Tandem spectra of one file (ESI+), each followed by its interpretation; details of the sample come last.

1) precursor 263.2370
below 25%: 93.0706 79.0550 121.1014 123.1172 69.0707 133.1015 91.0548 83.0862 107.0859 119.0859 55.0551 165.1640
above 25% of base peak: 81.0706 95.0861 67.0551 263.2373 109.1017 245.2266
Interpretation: Ion formula C18H31O+; adduct and structure open. Likely class: Fatty Acyls. Energy setting: 27.5.
Peak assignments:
  263.2373: precursor
  245.2266: C18H29+ (loss of H2O)
  165.1640: C12H21+ (loss of C6H10O)
  133.1015: C10H13+ (loss of C8H18O)
  123.1172: C9H15+ (loss of C9H16O)
  121.1014: C9H13+ (loss of C9H18O)
  119.0859: C9H11+ (loss of C9H20O)
  109.1017: C8H13+ (loss of C10H18O)
  107.0859: C8H11+ (loss of C10H20O)
  95.0861: C7H11+ (loss of C11H20O)
  93.0706: C7H9+ (loss of C11H22O)
  91.0548: C7H7+ (loss of C11H24O)
  83.0862: C6H11+ (loss of C12H20O)
  81.0706: C6H9+ (loss of C12H22O)
  79.0550: C6H7+ (loss of C12H24O)
  69.0707: C5H9+ (loss of C13H22O)
  67.0551: C5H7+ (loss of C13H24O)
  55.0551: C4H7+

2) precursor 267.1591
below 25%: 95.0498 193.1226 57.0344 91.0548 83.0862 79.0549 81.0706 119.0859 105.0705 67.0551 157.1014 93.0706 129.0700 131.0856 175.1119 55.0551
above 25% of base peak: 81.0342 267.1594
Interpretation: Likely formula C15H22O4 ([M+H]+, ion C15H23O4+). Energy setting: 27.5.
Peak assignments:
  267.1594: precursor
  193.1226: C12H17O2+ (loss of C3H6O2)
  175.1119: C12H15O+ (loss of C3H8O3)
  157.1014: C12H13+ (loss of C3H10O4)
  131.0856: C10H11+ (loss of C5H12O4)
  129.0700: C10H9+ (loss of C5H14O4)
  119.0859: C9H11+ (loss of C6H12O4)
  105.0705: C8H9+ (loss of C7H14O4)
  95.0498: C6H7O+ (loss of C9H16O3)
  93.0706: C7H9+ (loss of C8H14O4)
  91.0548: C7H7+ (loss of C8H16O4)
  83.0862: C6H11+ (loss of C9H12O4)
  81.0706: C6H9+ (loss of C9H14O4)
  81.0342: C5H5O+ (loss of C10H18O3)
  79.0549: C6H7+ (loss of C9H16O4)
  67.0551: C5H7+
  57.0344: C3H5O+
  55.0551: C4H7+
Ranked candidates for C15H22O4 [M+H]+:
  O=C(CCCCCCCc1ccco1)OCC1CO1 (in silico), p=0.14
  other, p=0.86

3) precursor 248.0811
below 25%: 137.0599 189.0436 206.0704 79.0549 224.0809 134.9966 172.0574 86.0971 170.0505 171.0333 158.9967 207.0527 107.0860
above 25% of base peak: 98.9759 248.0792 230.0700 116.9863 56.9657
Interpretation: Likely calcium adduct ion: CaC8H18NO5+. Energy setting: 27.5.

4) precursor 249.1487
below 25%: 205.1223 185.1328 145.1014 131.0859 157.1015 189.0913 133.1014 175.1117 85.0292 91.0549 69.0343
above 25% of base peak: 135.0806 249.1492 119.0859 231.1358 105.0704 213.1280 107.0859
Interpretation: Likely formula C15H20O3 ([M+H]+, ion C15H21O3+). Energy setting: 27.5.
Peak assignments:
  249.1492: precursor
  213.1280: C15H17O+ (loss of 2 H2O)
  205.1223: C13H17O2+ (loss of C2H4O)
  189.0913: C12H13O2+ (loss of C3H8O)
  185.1328: C14H17+ (loss of CH2O2 + H2O)
  175.1117: C12H15O+ (loss of C3H6O2)
  157.1015: C12H13+ (loss of C3H8O3)
  145.1014: C11H13+ (loss of C4H8O3)
  135.0806: C9H11O+ (loss of C6H10O2)
  133.1014: C10H13+ (loss of C5H8O3)
  131.0859: C10H11+ (loss of C5H10O3)
  119.0859: C9H11+ (loss of C6H10O3)
  107.0859: C8H11+ (loss of C7H10O3)
  105.0704: C8H9+ (loss of C7H12O3)
  91.0549: C7H7+ (loss of C8H14O3)
  85.0292: C4H5O2+ (loss of C11H16O)
  69.0343: C4H5O+ (loss of C11H16O2)

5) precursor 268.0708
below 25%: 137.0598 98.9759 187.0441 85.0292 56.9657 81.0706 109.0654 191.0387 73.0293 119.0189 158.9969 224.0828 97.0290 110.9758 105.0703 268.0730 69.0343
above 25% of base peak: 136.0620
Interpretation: By mass alone: 136.0620 C5H6N5+, 109.0654 C7H9O+. Possible markers: 136.0620 (protonated adenine). Energy setting: 27.5.

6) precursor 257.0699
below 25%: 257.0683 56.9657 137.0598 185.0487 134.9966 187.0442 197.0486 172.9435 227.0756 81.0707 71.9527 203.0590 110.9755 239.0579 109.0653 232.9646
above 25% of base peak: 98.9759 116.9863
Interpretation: Ranked ion formulas (unconfirmed): C8H19O5P2+ (44% of fragment height). Energy setting: 27.5.

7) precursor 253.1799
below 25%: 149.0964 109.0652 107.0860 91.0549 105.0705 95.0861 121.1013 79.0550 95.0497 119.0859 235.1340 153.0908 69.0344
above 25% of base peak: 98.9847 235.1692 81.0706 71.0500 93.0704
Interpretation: Ion formula C15H25O3+; adduct and structure open. Energy setting: 27.5.
Peak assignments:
  235.1692: C15H23O2+ (loss of H2O)
  153.0908: C9H13O2+ (loss of C6H12O)
  149.0964: C10H13O+ (loss of C5H12O2)
  121.1013: C9H13+ (loss of C6H12O3)
  119.0859: C9H11+ (loss of C6H14O3)
  109.0652: C7H9O+ (loss of C8H16O2)
  107.0860: C8H11+ (loss of C7H14O3)
  105.0705: C8H9+ (loss of C7H16O3)
  95.0861: C7H11+ (loss of C8H14O3)
  95.0497: C6H7O+ (loss of C9H18O2)
  93.0704: C7H9+ (loss of C8H16O3)
  91.0549: C7H7+ (loss of C8H18O3)
  81.0706: C6H9+ (loss of C9H16O3)
  79.0550: C6H7+ (loss of C9H18O3)
  71.0500: C4H7O+ (loss of C11H18O2)
  69.0344: C4H5O+ (loss of C11H20O2)

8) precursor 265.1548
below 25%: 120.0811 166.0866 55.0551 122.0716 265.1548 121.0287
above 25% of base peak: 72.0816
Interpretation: [M+H]+ of C14H20N2O3; probably Valylphenylalanine, CC(C)C(N)C(=O)NC(Cc1ccccc1)C(=O)O or a near isomer. Likely class: Carboxylic acids and derivatives. Energy setting: 27.5.
Peak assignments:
  265.1548: precursor
  166.0866: C9H12NO2+ (loss of C5H9NO)
  120.0811: C8H10N+ (loss of C6H11NO3)
  72.0816: C4H10N+ (loss of C10H11NO3)
  55.0551: C4H7+
Ranked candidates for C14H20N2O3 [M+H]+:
  Valylphenylalanine, CC(C)C(N)C(=O)NC(Cc1ccccc1)C(=O)O, p=0.77
  other, p=0.23

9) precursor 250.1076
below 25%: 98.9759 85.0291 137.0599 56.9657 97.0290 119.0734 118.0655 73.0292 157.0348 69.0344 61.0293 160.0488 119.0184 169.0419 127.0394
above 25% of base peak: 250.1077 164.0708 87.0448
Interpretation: Ion formula probably C13H16NO4+. Energy setting: 27.5.
Peak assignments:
  250.1077: precursor
  164.0708: C9H10NO2+ (loss of C4H6O2)
  137.0599: C8H9O2+ (loss of C5H7NO2)
  127.0394: C6H7O3+ (loss of C7H9NO)
  118.0655: C8H8N+ (loss of C5H8O4)
  97.0290: C5H5O2+ (loss of C8H11NO2)
  87.0448: C4H7O2+ (loss of C9H9NO2)
  85.0291: C4H5O2+ (loss of C9H11NO2)
  73.0292: C3H5O2+ (loss of C10H11NO2)
  69.0344: C4H5O+ (loss of C9H11NO3)
  61.0293: C2H5O2+ (loss of C11H11NO2)

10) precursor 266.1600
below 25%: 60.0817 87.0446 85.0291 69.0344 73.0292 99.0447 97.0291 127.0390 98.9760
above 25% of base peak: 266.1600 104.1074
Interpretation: [M]+ of C11H24NO6; a weak lead is C[N+](C)(C)CCOC1OC(CO)C(O)C(O)C1O or something close to it. Likely class: Organooxygen compounds. Energy setting: 27.5.
Peak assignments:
  266.1600: precursor
  104.1074: C5H14NO+ (loss of C6H10O5)
  87.0446: C4H7O2+ (loss of C7H17NO4)
  85.0291: C4H5O2+ (loss of C7H19NO4)
  73.0292: C3H5O2+ (loss of C8H19NO4)
  69.0344: C4H5O+ (loss of C7H19NO5)
  60.0817: C3H10N+
Ranked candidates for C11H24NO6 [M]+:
  C[N+](C)(C)CCOC1OC(CO)C(O)C(O)C1O, p=0.52
  C[N+](C)(C)CCOCC1OC(O)C(O)C(O)C1O, p=0.07
  other, p=0.41

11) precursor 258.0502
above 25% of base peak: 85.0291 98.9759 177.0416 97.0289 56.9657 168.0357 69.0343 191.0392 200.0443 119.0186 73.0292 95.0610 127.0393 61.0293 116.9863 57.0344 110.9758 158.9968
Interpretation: By mass alone: 127.0393 C6H7O3+, 97.0289 C5H5O2+, 95.0610 C5H7N2+, 85.0291 C4H5O2+. Energy setting: 27.5.

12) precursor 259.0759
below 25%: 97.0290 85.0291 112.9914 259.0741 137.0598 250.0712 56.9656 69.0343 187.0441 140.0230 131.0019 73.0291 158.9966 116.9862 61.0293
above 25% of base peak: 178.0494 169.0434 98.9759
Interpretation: By mass alone: 97.0290 C5H5O2+, 85.0291 C4H5O2+, 73.0291 C3H5O2+. Energy setting: 27.5.

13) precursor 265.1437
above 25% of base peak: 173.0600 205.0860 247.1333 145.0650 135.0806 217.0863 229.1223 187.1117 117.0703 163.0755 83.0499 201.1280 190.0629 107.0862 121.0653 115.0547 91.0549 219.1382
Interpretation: Likely formula C15H20O4 ([M+H]+, ion C15H21O4+). Energy setting: 27.5.
Peak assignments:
  247.1333: C15H19O3+ (loss of H2O)
  229.1223: C15H17O2+ (loss of 2 H2O)
  219.1382: C14H19O2+ (loss of CH2O2)
  217.0863: C13H13O3+ (loss of C2H8O)
  205.0860: C12H13O3+ (loss of C3H8O)
  201.1280: C14H17O+ (loss of CH2O2 + H2O)
  190.0629: C11H10O3+•
  187.1117: C13H15O+ (loss of C2H6O3)
  163.0755: C10H11O2+ (loss of C5H10O2)
  145.0650: C10H9O+ (loss of C5H12O3)
  135.0806: C9H11O+ (loss of C6H10O3)
  121.0653: C8H9O+ (loss of C7H12O3)
  117.0703: C9H9+ (loss of C6H12O4)
  115.0547: C9H7+ (loss of C6H14O4)
  107.0862: C8H11+ (loss of C7H10O4)
  91.0549: C7H7+ (loss of C8H14O4)
  83.0499: C5H7O+ (loss of C10H14O3)

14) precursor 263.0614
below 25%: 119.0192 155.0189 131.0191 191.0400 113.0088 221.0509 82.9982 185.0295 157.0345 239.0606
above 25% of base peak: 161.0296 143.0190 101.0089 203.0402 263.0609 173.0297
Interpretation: Losses from the precursor: C2H4O2 to 203.0402, C5H8O4 to 131.0191, C6H10O5 to 101.0089. Energy setting: 27.5.

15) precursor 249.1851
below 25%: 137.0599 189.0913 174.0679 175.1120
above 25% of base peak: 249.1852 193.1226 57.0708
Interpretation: Likely 3',5'-Bis(tert-butyl)-4'-hydroxyacetophenone, CC(=O)c1cc(C(C)(C)C)c(O)c(C(C)(C)C)c1 (C16H24O2, [M+H]+). Energy setting: 27.5.
Peak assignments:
  249.1852: precursor
  193.1226: C12H17O2+ (*c1cc(C(C)=O)cc(C(C)(C)C)c1O)
  137.0599: C8H9O2+ (loss of C8H16)
  57.0708: C4H9+ (*C(C)(C)C)
Ranked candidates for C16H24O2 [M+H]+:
  3',5'-Bis(tert-butyl)-4'-hydroxyacetophenone, CC(=O)c1cc(C(C)(C)C)c(O)c(C(C)(C)C)c1, p=0.76
  1-(3,5-ditert-butyl-2-hydroxyphenyl)ethanone, CC(=O)c1cc(C(C)(C)C)cc(C(C)(C)C)c1O, p=0.03
  7-tert-butyl-2,2,8-trimethyl-3,4-dihydrochromen-6-ol, Cc1c2c(cc(O)c1C(C)(C)C)CCC(C)(C)O2, p=0.03
  other, p=0.18

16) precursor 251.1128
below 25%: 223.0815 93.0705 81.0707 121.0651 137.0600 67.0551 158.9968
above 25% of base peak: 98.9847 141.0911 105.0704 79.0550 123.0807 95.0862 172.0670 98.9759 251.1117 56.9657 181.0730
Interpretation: Losses from the precursor: C2H4 to 223.0815. By mass alone: 141.0911 C8H13O2+. Energy setting: 27.5.

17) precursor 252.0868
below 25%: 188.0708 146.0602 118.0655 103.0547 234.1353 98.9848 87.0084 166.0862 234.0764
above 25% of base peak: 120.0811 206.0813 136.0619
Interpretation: Likely n-carboxyacetyl-d-phenylalanine, O=C(O)CC(=O)NC(Cc1ccccc1)C(=O)O (C12H13NO5, [M+H]+). Energy setting: 27.5.
Peak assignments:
  206.0813: C11H12NO3+ (loss of CH2O2)
  188.0708: C11H10NO2+ (loss of CH2O2 + H2O)
  146.0602: C9H8NO+ (loss of C3H6O4)
  120.0811: C8H10N+ phenylalanine immonium
  118.0655: C8H8N+ (loss of C4H6O5)
  103.0547: C8H7+ (loss of C4H7NO5)
Ranked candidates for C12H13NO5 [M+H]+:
  n-carboxyacetyl-d-phenylalanine, O=C(O)CC(=O)NC(Cc1ccccc1)C(=O)O, p=0.74
  other, p=0.26

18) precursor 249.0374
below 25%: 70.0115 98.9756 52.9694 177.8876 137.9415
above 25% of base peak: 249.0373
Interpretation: Likely inorganic or metal-containing ion. Energy setting: 27.5.

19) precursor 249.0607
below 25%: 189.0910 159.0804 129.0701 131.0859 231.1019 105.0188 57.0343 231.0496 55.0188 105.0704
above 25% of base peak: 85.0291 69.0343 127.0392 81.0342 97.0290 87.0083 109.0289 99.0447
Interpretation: [M+H-H2O]+ of C9H14O9; a weak lead is O=C(O)CC(=O)OCC1OC(O)C(O)C(O)C1O or something close to it. Energy setting: 27.5.
Peak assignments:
  231.0496: C9H11O7+ (loss of H2O)
  127.0392: C6H7O3+ (loss of C3H6O5)
  109.0289: C6H5O2+ (loss of C3H8O6)
  105.0188: C3H5O4+ (loss of C6H8O4)
  99.0447: C5H7O2+ (loss of C4H6O6)
  97.0290: C5H5O2+ (loss of C4H8O6)
  87.0083: C3H3O3+ (loss of C6H10O5)
  85.0291: C4H5O2+ (loss of C5H8O6)
  81.0342: C5H5O+ (loss of C4H8O7)
  69.0343: C4H5O+ (loss of C5H8O7)
  57.0343: C3H5O+ (loss of C6H8O7)
  55.0188: C3H3O+ (loss of C6H10O7)
Ranked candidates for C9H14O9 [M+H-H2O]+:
  O=C(O)CC(=O)OCC1OC(O)C(O)C(O)C1O, p=0.51
  O=CC(O)C(O)C(O)C(O)COC(=O)CC(=O)O, p=0.04
  other, p=0.45

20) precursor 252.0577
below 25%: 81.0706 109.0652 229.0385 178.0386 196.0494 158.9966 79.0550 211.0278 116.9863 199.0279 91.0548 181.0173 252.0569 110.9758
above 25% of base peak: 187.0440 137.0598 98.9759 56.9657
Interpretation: Not annotated. Energy setting: 27.5.

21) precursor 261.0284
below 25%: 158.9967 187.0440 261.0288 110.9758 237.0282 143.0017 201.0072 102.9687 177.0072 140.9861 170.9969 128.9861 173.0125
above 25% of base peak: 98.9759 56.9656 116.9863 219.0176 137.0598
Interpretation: Likely calcium adduct ion: CaC8H13O7+. Energy setting: 27.5.

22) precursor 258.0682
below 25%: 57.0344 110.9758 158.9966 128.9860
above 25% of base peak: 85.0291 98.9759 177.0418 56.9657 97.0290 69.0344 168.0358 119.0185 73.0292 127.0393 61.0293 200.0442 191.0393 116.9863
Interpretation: Unassigned. Energy setting: 27.5.

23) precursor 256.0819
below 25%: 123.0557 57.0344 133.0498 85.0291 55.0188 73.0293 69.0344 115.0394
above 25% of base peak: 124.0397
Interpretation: Likely ribosylnicotinic acid, O=C([O-])c1ccc[n+](C2OC(CO)C(O)C2O)c1 (C11H14NO6, [M]+). Likely class: Organooxygen compounds. Energy setting: 27.5.
Peak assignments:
  133.0498: C5H9O4+ (*C1OC(CO)C(O)C1O)
  124.0397: C6H6NO2+ (*[n+]1cccc(C(=O)[O-])c1)
  85.0291: C4H5O2+ (loss of C7H9NO4)
  57.0344: C3H5O+ (loss of C8H9NO5)
Ranked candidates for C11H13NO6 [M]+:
  ribosylnicotinic acid, O=C([O-])c1ccc[n+](C2OC(CO)C(O)C2O)c1, p=0.83
  other, p=0.17

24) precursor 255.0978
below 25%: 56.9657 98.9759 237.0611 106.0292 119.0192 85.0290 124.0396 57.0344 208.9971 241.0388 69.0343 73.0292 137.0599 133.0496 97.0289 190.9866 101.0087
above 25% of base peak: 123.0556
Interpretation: Likely Nicotinamide riboside, NC(=O)c1ccc[n+](C2OC(CO)C(O)C2O)c1 (C11H15N2O5, [M]+). Likely class: Organooxygen compounds. Energy setting: 27.5.
Peak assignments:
  124.0396: C6H6NO2+ (loss of C5H9NO3)
  123.0556: C6H7N2O+ (loss of C5H8O4)
  106.0292: C6H4NO+ (loss of C5H11NO4)
  85.0290: C4H5O2+ (loss of C7H10N2O3)
  57.0344: C3H5O+ (loss of C8H10N2O4)
Ranked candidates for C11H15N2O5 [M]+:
  Nicotinamide riboside, NC(=O)c1ccc[n+](C2OC(CO)C(O)C2O)c1, p=0.87
  other, p=0.13

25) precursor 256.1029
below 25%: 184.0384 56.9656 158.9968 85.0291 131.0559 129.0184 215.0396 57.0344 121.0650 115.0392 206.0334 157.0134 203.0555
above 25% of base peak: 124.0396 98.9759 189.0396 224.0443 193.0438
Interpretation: Ion formula probably C8H18NO8+. Energy setting: 27.5.

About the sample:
Study organism: Forsythia viridissima
Acquired on: Q Exactive
Project: Reference metabolome of Forsythia viridissima, several tissues, redundant spectra removed
